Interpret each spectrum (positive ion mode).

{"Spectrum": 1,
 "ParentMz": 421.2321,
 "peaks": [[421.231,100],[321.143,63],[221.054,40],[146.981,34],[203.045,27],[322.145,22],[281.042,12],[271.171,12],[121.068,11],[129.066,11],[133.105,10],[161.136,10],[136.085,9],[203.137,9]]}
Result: Tentatively Tri(butoxyethyl)phosphate, CCCCOCCOP(=O)(OCCOCCCC)OCCOCCCC (C18H39O7P, [M+Na]+). Class: Organic phosphoric acids and derivatives. Confidence 0.58. Retention 364 s.
Candidates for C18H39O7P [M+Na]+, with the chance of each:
  0.65 Tri(butoxyethyl)phosphate, CCCCOCCOP(=O)(OCCOCCCC)OCCOCCCC
  0.35 not listed
Peaks:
  146.981: C2H5NaO4P+
  203.045: C6H13NaO4P+
  221.054: C6H15NaO5P+
  321.143: C12H27NaO6P+ loss of C6H12O
  421.231: C18H39NaO7P+ (precursor)

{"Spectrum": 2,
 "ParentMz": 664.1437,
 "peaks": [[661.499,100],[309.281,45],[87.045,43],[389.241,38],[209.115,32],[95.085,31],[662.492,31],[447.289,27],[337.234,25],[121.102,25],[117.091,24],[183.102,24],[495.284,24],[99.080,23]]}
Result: Low-mass fragments fit 121.102 C9H13+, 95.085 C7H11+, 87.045 C4H7O2+. Retention 576 s.

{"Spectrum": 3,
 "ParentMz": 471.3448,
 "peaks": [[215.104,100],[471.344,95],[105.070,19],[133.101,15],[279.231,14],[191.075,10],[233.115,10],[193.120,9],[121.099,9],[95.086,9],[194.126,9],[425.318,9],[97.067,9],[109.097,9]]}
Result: Ion formula probably C28H48NaO4+. Confidence 0.51. Retention 518 s.
Peaks:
  95.086: C7H11+
  105.070: C8H9+
  133.101: C10H13+
  193.120: C10H18NaO2+
  215.104: C12H16NaO2+
  233.115: C12H18NaO3+
  471.344: C28H48NaO4+ (precursor)

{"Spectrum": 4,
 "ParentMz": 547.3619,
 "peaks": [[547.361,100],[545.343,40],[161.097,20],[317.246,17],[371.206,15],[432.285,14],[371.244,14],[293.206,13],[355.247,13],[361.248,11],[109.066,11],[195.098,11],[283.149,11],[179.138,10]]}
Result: No annotation. Retention 360 s.

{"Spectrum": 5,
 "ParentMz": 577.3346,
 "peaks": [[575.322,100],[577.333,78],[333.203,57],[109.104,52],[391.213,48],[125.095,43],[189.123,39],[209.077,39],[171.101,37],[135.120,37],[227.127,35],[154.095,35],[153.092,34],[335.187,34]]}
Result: No annotation. Retention 370 s.

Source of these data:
Organism or sample type: Homo sapiens
MS platform: maXis
Side: Left
Method: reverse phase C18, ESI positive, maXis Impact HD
Clinical group: transplant recipients, chronic illness
Treatment: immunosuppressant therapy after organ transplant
Time: clinic visit
Material: hand skin swab
Extract: methanol 100%
Study: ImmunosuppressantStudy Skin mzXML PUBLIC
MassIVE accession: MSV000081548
